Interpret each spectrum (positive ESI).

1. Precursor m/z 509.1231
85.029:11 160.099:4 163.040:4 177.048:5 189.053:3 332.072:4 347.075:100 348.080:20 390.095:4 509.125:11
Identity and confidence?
Tentative composition C23H25O13+. A better scan would help confirm this. RT 410 s.
Annotated peaks: 85.029 = C4H5O2+; 347.075 = C17H15O8+; 509.125 = C23H25O13+ (precursor)

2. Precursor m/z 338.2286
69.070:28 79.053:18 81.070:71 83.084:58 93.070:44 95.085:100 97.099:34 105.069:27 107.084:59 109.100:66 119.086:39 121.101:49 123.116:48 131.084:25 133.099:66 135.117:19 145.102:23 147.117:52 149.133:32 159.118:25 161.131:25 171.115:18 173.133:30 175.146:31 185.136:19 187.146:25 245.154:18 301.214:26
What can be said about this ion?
Likely formula C19H28O4 ([M+NH4]+, ion C19H32NO4+). RT 487 s.
Annotated peaks: 69.070 = C5H9+; 79.053 = C6H7+; 81.070 = C6H9+; 83.084 = C6H11+; 93.070 = C7H9+; 95.085 = C7H11+; 105.069 = C8H9+; 107.084 = C8H11+; 109.100 = C8H13+; 119.086 = C9H11+; 121.101 = C9H13+; 123.116 = C9H15+; 131.084 = C10H11+; 135.117 = C10H15+; 145.102 = C11H13+; 147.117 = C11H15+; 149.133 = C11H17+; 159.118 = C12H15+; 161.131 = C12H17+; 171.115 = C13H15+; 173.133 = C13H17+; 175.146 = C13H19+; 187.146 = C14H19+; 245.154 = C16H21O2+

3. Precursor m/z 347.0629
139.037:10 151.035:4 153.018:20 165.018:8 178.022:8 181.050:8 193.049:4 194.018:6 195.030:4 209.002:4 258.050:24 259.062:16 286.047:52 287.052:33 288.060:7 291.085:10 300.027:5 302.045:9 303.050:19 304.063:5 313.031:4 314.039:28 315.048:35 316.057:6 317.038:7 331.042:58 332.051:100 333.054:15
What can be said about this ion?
Likely metal adduct ion. RT 599 s.

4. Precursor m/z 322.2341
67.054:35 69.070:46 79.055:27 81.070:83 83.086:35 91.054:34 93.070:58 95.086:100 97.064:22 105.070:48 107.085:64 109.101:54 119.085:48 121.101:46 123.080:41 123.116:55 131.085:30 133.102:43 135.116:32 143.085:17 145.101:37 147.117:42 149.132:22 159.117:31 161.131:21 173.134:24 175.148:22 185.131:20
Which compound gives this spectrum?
Tentative composition C19H32NO3+. RT 794 s.
Annotated peaks: 67.054 = C5H7+; 69.070 = C5H9+; 79.055 = C6H7+; 81.070 = C6H9+; 83.086 = C6H11+; 91.054 = C7H7+; 93.070 = C7H9+; 95.086 = C7H11+; 97.064 = C6H9O+; 105.070 = C8H9+; 107.085 = C8H11+; 109.101 = C8H13+; 119.085 = C9H11+; 121.101 = C9H13+; 123.080 = C8H11O+; 123.116 = C9H15+; 131.085 = C10H11+; 133.102 = C10H13+; 135.116 = C10H15+; 143.085 = C11H11+; 145.101 = C11H13+; 147.117 = C11H15+; 149.132 = C11H17+; 159.117 = C12H15+; 161.131 = C12H17+; 173.134 = C13H17+; 175.148 = C13H19+

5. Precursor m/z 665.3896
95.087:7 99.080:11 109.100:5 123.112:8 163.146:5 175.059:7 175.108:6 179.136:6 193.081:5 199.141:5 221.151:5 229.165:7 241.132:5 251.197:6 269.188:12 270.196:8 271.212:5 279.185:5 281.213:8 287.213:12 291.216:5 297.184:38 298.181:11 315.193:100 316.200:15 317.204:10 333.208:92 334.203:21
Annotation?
Tentative composition C36H57O11+. RT 828 s.
Annotated peaks: 95.087 = C7H11+; 99.080 = C6H11O+; 109.100 = C8H13+; 163.146 = C12H19+; 175.059 = C7H11O5+; 221.151 = C14H21O2+; 269.188 = C19H25O+; 281.213 = C17H29O3+; 291.216 = C15H31O5+; 297.184 = C20H25O2+; 315.193 = C20H27O3+; 333.208 = C20H29O4+

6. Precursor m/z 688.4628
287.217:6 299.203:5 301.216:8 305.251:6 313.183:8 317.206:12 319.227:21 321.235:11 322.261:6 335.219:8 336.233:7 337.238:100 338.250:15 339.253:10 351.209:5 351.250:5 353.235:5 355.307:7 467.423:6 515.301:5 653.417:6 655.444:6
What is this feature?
Tentative composition C36H66NO11+. RT 1102 s.
Annotated peaks: 299.203 = C20H27O2+; 301.216 = C20H29O2+; 319.227 = C20H31O3+; 322.261 = C16H36NO5+; 335.219 = C20H31O4+; 336.233 = C23H30NO+; 337.238 = C20H33O4+; 339.253 = C20H35O4+; 351.209 = C27H27+; 351.250 = C21H35O4+; 467.423 = C33H55O+

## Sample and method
Species: Eremophila granitica
Instrument: micrOTOF-Q II
Phylogenetic clade: h12
Setting: eremean
Material: leaf extract
Study: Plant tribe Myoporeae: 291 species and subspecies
Tags: Eremophila, Scrophulariaceae, Myoporeae, diterpenoid, serrulatane, viscidane
